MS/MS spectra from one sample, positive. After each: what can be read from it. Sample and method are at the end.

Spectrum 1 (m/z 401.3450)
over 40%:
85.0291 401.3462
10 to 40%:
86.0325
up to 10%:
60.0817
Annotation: Tentative composition C23H46NO4+. Class: Fatty Acyls. The selected precursor is its M+1 isotope peak. Confidence 0.86. Observed at 3.0 min.

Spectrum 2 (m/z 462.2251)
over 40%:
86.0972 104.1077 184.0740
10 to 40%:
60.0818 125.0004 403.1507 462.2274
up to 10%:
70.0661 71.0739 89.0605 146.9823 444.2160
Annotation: By mass alone: 104.1077 C5H14NO+, 89.0605 C4H9O2+, 86.0972 C5H12N+, 60.0818 C3H10N+. Often a marker: 104.1077 (choline); isomers are possible. No confident formula. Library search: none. Observed at 2.5 min.

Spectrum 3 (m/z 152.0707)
over 40%:
107.0498 [C7H7O+ (CH3NO lost)] 152.0711 [C8H10NO2+ (precursor)]
10 to 40%:
92.9007 120.0450 [C7H6NO+ (CH4O lost)] 128.9871
up to 10%:
107.9606 129.0209 133.9274 134.0608 [C8H8NO+ (H2O lost)]
Annotation: The ion is C8H10NO2+. This scan alone may not settle the call. Confidence 0.98. Observed at 0.7 min.

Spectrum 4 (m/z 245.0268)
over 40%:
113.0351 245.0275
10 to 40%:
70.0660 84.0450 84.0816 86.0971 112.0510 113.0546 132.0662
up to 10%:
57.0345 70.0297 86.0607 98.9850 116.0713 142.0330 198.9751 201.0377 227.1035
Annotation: Precursor loses CO2 to 201.0377. By mass alone: 113.0351 C4H5N2O2+, 57.0345 C3H5O+. Ranked ion formulas (unconfirmed): C5H13N2O5S2+, score 0.10. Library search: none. Observed at 0.4 min.

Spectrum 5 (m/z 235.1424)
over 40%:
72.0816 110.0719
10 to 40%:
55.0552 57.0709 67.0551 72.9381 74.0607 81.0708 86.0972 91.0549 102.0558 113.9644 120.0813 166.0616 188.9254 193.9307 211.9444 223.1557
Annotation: By mass alone: 102.0558 C4H8NO2+, 86.0972 C5H12N+, 81.0708 C6H9+, 74.0607 C3H8NO+, 72.0816 C4H10N+, 67.0551 C5H7+, 57.0709 C4H9+, 55.0552 C4H7+. Often a marker: 86.0972 (leucine or isoleucine immonium); isomers are possible. No confident formula. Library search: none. Observed at 2.1 min.

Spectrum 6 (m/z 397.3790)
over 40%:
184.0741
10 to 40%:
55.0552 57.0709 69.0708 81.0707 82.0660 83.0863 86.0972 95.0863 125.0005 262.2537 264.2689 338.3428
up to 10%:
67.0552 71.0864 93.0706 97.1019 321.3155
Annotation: By mass alone: 97.1019 C7H13+, 95.0863 C7H11+, 93.0706 C7H9+, 86.0972 C5H12N+, 83.0863 C6H11+, 82.0660 C5H8N+, 81.0707 C6H9+, 71.0864 C5H11+, 69.0708 C5H9+, 67.0552 C5H7+, 57.0709 C4H9+, 55.0552 C4H7+. No confident formula. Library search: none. Observed at 3.6 min.

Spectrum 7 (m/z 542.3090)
over 40%:
104.1076 [C5H14NO+] 184.0739 [C5H15NO4P+]
10 to 40%:
60.0816 [C3H10N+] 86.0972 [C5H12N+] 125.0003 [C2H6O4P+] 312.1210
up to 10%:
58.0660 [C3H8N+] 59.0738 67.0551 [C5H7+] 79.0551 [C6H7+] 81.0707 [C6H9+] 91.0549 [C7H7+] 93.0705 [C7H9+] 98.9848 [H4O4P+] 185.0774 256.0942 299.1136 401.2686 [C18H42O7P+ (C6H7NO3 lost)]
Annotation: Tentatively the lipid PC 16:0;O2 (C24H48NO10P, [M+H]+). Confidence 0.53. Observed at 2.8 min.

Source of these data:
Source: Mus musculus
Acquired on: Q Exactive Plus
Run details: latitude and longitude as deposited: 35.19 N, 97.44 W; treatment: uninfected control; health: healthy; extract: methanol-water then dichloromethane-methanol; material: lung tissue; method: C8 reverse phase, positive polarity, ddMS2, Q Exactive Plus
Title: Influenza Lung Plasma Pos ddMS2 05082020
